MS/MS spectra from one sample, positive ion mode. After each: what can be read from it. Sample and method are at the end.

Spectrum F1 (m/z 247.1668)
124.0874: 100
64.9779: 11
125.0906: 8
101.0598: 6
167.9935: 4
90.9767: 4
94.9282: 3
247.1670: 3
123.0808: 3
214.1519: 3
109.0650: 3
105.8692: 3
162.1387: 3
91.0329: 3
The ion at 124.0874 would be the monomer if this is a proton-bound dimer. Low-mass fragments fit 124.0874 C6H10N3+, 101.0598 C5H9O2+. Formula: undetermined. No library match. Eluted at 4.5 min.

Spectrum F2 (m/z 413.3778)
149.0964: 100 "C10H13O+"
119.0860: 32 "C9H11+"
90.9767: 16
150.0998: 11
69.0702: 10 "C5H9+"
109.1015: 7 "C8H13+"
95.0857: 7 "C7H11+"
111.1170: 6 "C8H15+"
123.0415: 6
226.9518: 5
83.0857: 5 "C6H11+"
343.8475: 5
264.9157: 4
57.0703: 4 "C4H9+"
Ion C29H49O+, likely [M+H]+ of C29H48O; structure open. Class: Prenol lipids. Estimated probability 0.73. Eluted at 7.0 min.
Structure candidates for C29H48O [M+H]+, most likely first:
  CC(C)=CCCC(C)CCCC(C)CCCC1(C)CCc2c(C)cc(C)c(C)c2O1 (in silico): 10%
  other: 90%

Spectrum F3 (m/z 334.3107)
334.3109: 100 "C22H40NO+ precursor"
90.9767: 14
95.0856: 12 "C7H11+"
57.0704: 12 "C4H9+"
158.9643: 10
81.0701: 10 "C6H9+"
67.0547: 9 "C5H7+"
97.0650: 8 "C6H9O+"
69.0703: 8 "C5H9+"
115.0756: 6
111.0808: 6 "C7H11O+"
80.9480: 6
55.0547: 6 "C4H7+"
184.8893: 5
The ion is C22H40NO+. Estimated probability 1.00. Eluted at 7.0 min.

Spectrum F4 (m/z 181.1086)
123.0807: 100
139.0983: 47 "C6H11N4+ (loss of C2H2O)"
112.0871: 34 "C5H10N3+ (loss of C3H3NO)"
138.1032: 34 "C7H12N3+ (loss of HNCO)"
97.0763: 32 "C5H9N2+ (loss of C3H4N2O)"
135.1172: 32
113.9641: 31
110.0716: 28 "C5H8N3+ (loss of C3H5NO)"
122.0716: 27 "C6H8N3+ (loss of C2H5NO)"
181.1091: 27 "C8H13N4O+ precursor"
136.0874: 26 "C7H10N3+ (loss of CH3NO)"
123.0921: 25 "C7H11N2+ (loss of CH2N2O)"
139.9883: 23
116.9722: 22
Ion C8H13N4O+, likely [M+H]+ of C8H12N4O; structure open. Estimated probability 0.76. Eluted at 7.4 min.

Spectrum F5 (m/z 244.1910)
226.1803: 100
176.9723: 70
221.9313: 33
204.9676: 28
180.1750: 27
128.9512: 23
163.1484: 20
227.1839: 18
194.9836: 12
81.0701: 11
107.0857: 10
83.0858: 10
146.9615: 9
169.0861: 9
The ion is C13H26NO3+. Some main peaks are unassigned, so the spectrum may be mixed. Eluted at 8.4 min.

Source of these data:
Organism or sample type: Homo sapiens
Instrument: Q Exactive
Study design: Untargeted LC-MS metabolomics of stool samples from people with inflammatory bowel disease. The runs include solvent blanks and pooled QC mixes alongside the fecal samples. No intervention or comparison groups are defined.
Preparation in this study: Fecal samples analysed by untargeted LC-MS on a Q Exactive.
Clinical group: inflammatory bowel disease
Material: feces
Dataset: IBD Stool Samples Metabolomics
